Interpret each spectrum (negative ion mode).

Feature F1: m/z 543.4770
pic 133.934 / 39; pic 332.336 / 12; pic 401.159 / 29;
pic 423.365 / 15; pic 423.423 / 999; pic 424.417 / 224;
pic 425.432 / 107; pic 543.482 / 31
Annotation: Likely Bongardol, CCCCCCCCCCCCCCCCCCCCCCCCCCCC(=O)OCCc1ccc(O)cc1 or a close isomer (C36H64O3, [M-H]-). Class: Phenols. It comes off at 357 s. Energy setting: 20.
Annotated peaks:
423.423 C28H55O2-
425.432 C28H57O2-
543.482 C36H63O3- precursor
Structure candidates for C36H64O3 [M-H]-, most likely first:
Bongardol, CCCCCCCCCCCCCCCCCCCCCCCCCCCC(=O)OCCc1ccc(O)cc1 (0.72)
something else (0.28)

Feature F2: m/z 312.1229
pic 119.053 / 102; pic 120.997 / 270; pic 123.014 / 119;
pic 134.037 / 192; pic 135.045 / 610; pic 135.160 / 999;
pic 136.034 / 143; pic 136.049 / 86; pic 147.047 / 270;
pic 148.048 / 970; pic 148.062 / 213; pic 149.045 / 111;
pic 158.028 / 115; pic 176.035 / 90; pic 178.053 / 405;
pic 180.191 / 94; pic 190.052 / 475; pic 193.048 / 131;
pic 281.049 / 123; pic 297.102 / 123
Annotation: Composition C18H18NO4-; not identified further. Much of the strong signal is not assigned to this ion. It comes off at 16 s. Energy setting: 20.

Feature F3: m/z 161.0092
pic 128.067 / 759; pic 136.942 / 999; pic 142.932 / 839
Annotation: Ion formula probably C5H5O6-. This ion alone may not settle the call. Much of the strong signal is not assigned to this ion. It comes off at 26 s. Energy setting: 20.

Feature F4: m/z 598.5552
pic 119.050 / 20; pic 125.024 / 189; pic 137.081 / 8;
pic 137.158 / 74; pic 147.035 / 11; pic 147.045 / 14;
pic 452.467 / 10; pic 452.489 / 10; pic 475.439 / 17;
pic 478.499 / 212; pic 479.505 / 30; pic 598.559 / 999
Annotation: Tentatively N-[2-(4-hydroxyphenyl)ethyl]dotriacontanamide, CCCCCCCCCCCCCCCCCCCCCCCCCCCCCCCC(=O)NCCc1ccc(O)cc1 or a related isomer (C40H73NO2, [M-H]-). It comes off at 360 s. Energy setting: 20.

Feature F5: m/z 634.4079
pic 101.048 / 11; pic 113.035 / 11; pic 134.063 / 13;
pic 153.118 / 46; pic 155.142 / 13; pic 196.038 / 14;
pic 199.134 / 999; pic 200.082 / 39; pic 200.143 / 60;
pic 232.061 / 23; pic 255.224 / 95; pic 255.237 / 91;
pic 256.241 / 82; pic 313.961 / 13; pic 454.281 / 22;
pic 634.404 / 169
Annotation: A weak lead: PE 27:1;O, C32H62NO9P, [M-H]-. It comes off at 154 s. Energy setting: 20.
Annotated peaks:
199.134 C11H19O3-
634.404 C32H61NO9P- precursor

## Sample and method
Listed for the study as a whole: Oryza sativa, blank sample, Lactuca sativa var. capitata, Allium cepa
Instrument: Waters Xevo G2 Q-Tof
This injection: tissue: leaf, stem; growth med: soil (promix and vermiculite); cultivar: Aichiwase white
Project: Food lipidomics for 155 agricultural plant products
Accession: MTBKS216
